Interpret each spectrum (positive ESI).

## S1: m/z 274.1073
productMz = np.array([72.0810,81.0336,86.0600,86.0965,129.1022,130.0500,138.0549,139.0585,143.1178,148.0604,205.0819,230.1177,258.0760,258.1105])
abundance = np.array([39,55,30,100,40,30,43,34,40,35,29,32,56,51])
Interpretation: Ion formula probably C15H16NO4+. Retention time: 39 s.

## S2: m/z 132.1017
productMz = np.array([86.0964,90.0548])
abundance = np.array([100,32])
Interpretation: Tentatively Leucine, CC(C)CC(N)C(=O)O or a related isomer (C6H13NO2, [M+H]+). Likely class: Carboxylic acids and derivatives. Retention time: 40 s.
Peak formulas, by exact mass: m/z 86.0964 C5H12N+ loss of CH2O2; m/z 90.0548 C3H8NO2+ loss of C3H6
Possible structures for C6H13NO2 [M+H]+ (probability): Leucine, CC(C)CC(N)C(=O)O, p=56%; Isoleucine, CCC(C)C(N)C(=O)O, p=6%; something else, p=38%

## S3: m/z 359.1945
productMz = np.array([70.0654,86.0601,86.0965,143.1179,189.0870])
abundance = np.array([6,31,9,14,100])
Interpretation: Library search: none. No formula scored well. Low-mass fragments fit 143.1179 C7H15N2O+, 86.0965 C5H12N+, 86.0601 C4H8NO+, 70.0654 C4H8N+. Retention time: 40 s.

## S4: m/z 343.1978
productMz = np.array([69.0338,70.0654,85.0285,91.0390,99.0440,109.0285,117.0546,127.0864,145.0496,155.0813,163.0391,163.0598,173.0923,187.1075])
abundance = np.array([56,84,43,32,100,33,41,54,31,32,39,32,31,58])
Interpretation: Likely formula C15H26N4O5 ([M+H]+, ion C15H27N4O5+). A better scan would help confirm this. Retention time: 41 s.
Peak formulas, by exact mass: m/z 69.0338 C4H5O+; m/z 70.0654 C4H8N+; m/z 85.0285 C4H5O2+; m/z 91.0390 C3H7O3+; m/z 99.0440 C5H7O2+; m/z 109.0285 C6H5O2+; m/z 117.0546 C5H9O3+; m/z 127.0864 C6H11N2O+; m/z 145.0496 C6H9O4+; m/z 155.0813 C7H11N2O2+; m/z 163.0391 C9H7O3+; m/z 163.0598 C6H11O5+; m/z 173.0923 C7H13N2O3+; m/z 187.1075 C8H15N2O3+
Possible structures for C15H26N4O5 [M+H]+ (probability): CC(NC(=O)C1CCCN1C(=O)CNC(=O)C(N)C(C)C)C(=O)O (in silico), p=16%; something else, p=84%

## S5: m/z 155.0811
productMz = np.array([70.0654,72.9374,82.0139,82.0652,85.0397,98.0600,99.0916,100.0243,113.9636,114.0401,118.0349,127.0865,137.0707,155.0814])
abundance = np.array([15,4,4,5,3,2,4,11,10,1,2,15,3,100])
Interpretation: [M+H]+ of C7H10N2O2; probably Cyclo-prolylglycine, O=C1NCC(=O)N2CCCC12 or a near isomer. Retention time: 41 s.
Peak formulas, by exact mass: m/z 70.0654 C4H8N+ loss of C3H3NO2; m/z 82.0652 C5H8N+ loss of C2H3NO2; m/z 85.0397 C3H5N2O+ loss of C4H6O; m/z 98.0600 C5H8NO+ loss of C2H3NO; m/z 99.0916 C5H11N2+ loss of C2O2; m/z 127.0865 C6H11N2O+ loss of CO; m/z 137.0707 C7H9N2O+ loss of H2O; m/z 155.0814 precursor
Possible structures for C7H10N2O2 [M+H]+ (probability): Cyclo-prolylglycine, O=C1NCC(=O)N2CCCC12, p=77%; 3-prop-2-enylpiperazine-2,5-dione, C=CCC1NC(=O)CNC1=O, p=10%; 3-propan-2-ylidenepiperazine-2,5-dione, CC(C)=C1NC(=O)CNC1=O, p=5%; something else, p=8%

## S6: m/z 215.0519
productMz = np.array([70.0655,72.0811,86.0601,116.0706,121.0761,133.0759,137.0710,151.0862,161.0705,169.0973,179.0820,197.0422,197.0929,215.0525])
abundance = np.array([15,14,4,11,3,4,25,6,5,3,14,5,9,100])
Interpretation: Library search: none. No formula scored well. Losses from the precursor: H2O to 197.0422. Retention time: 42 s.

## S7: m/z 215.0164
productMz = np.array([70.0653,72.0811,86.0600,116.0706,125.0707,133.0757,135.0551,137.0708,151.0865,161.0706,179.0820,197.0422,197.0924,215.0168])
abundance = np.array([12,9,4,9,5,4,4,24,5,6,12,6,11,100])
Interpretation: Likely inorganic or metal-containing ion. A better scan would help confirm this. Retention time: 44 s.

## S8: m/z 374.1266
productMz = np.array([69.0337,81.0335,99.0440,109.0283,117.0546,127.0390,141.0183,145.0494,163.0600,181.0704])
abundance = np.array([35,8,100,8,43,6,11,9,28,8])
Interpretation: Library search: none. Tentative formulas, best first: C16H24NO7S+, score 0.89. Under C16H24NO7S+: fragment formulas: 181.0704 C6H13O6+, 163.0600 C6H11O5+, 145.0494 C6H9O4+, 141.0183 C6H5O4+, 127.0390 C6H7O3+, 117.0546 C5H9O3+, 109.0283 C6H5O2+, 99.0440 C5H7O2+, 81.0335 C5H5O+, 69.0337 C4H5O+. Retention time: 45 s.

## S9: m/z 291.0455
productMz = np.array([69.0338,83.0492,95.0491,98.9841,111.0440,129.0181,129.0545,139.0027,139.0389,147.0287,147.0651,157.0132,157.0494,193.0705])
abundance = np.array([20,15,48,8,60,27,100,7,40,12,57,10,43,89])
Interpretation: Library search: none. No formula scored well. Low-mass fragments fit 157.0494 C7H9O4+, 157.0132 C6H5O5+, 147.0651 C6H11O4+, 147.0287 C5H7O5+, 139.0389 C7H7O3+, 129.0545 C6H9O3+, 129.0181 C5H5O4+, 111.0440 C6H7O2+, 95.0491 C6H7O+, 83.0492 C5H7O+, 69.0338 C4H5O+. Retention time: 45 s.

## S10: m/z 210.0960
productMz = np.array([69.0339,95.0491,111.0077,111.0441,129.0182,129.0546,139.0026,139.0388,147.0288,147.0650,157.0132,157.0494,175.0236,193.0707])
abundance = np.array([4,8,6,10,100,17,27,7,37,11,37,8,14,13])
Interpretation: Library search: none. No formula scored well. Losses from the precursor: NH3 to 193.0707. Low-mass fragments fit 147.0650 C6H11O4+, 95.0491 C6H7O+. Retention time: 46 s.

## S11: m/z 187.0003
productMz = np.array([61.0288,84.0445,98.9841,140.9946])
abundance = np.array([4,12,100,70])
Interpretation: Likely 3-phosphoglyceric acid, O=C(O)C(O)COP(=O)(O)O (C3H7O7P, [M+H]+). Retention time: 48 s.
Peak formulas, by exact mass: m/z 61.0288 C2H5O2+; m/z 98.9841 H4O4P+ loss of C3H4O3; m/z 140.9946 C2H6O5P+ loss of CH2O2
Possible structures for C3H7O7P [M+H]+ (probability): 3-phosphoglyceric acid, O=C(O)C(O)COP(=O)(O)O, p=72%; 2-phosphoglyceric acid, O=C(O)C(CO)OP(=O)(O)O, p=7%; something else, p=21%

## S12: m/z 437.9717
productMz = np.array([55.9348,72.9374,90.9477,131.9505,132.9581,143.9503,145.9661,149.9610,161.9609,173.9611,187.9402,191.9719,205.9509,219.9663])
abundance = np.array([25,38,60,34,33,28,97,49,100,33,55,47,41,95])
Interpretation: Likely inorganic or metal-containing ion. Retention time: 51 s.

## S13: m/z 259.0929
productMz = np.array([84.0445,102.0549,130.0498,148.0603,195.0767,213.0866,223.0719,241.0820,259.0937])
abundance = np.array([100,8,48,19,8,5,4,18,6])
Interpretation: Tentatively Glu-glu, NC(CCC(=O)O)C(=O)NC(CCC(=O)O)C(=O)O or a related isomer (C10H16N2O7, [M+H-H2O]+). Retention time: 55 s.
Peak formulas, by exact mass: m/z 84.0445 C4H6NO+; m/z 102.0549 C4H8NO2+; m/z 130.0498 C5H8NO3+; m/z 148.0603 C5H10NO4+; m/z 195.0767 C9H11N2O3+ loss of CH2O2 + H2O; m/z 213.0866 C9H13N2O4+ loss of CH2O2; m/z 223.0719 C10H11N2O4+ loss of 2 H2O; m/z 241.0820 C10H13N2O5+ loss of H2O; m/z 259.0937 precursor
Possible structures (probability): Glu-glu, NC(CCC(=O)O)C(=O)NC(CCC(=O)O)C(=O)O as [M+H-H2O]+, p=54%; PyroGlu-Glu, O=C(O)CCC(NC(=O)C1CCC(=O)N1)C(=O)O as [M+H]+, p=17%; .gamma.-Glutamyl-L-glutamic Acid, NC(CCC(=O)NC(CCC(=O)O)C(=O)O)C(=O)O as [M+H-H2O]+, p=8%; something else, p=21%

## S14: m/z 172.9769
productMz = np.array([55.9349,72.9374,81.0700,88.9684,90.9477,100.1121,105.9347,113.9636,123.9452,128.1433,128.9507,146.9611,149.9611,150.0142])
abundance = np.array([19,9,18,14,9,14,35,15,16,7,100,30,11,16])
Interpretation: Likely inorganic or metal-containing ion. Retention time: 61 s.

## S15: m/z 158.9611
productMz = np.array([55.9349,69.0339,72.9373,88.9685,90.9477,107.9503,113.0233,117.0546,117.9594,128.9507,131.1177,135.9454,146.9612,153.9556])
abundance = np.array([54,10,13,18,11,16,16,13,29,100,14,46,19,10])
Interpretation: Likely inorganic or metal-containing ion. Retention time: 69 s.

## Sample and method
Organism or sample type: Paenibacillus polymyxa
Instrument: Q Exactive
Study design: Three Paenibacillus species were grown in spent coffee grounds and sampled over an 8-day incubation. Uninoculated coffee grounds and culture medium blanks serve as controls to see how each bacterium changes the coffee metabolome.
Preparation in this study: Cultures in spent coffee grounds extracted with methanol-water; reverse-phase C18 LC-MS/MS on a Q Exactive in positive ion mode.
Run details: time: 0 days; method: C18 positive mode Q Exactive; treatment: inoculated with Paenibacillus; material: spent coffee grounds; extract: methanol-water 1:1
Project: Paenibacillus in spent coffee grounds
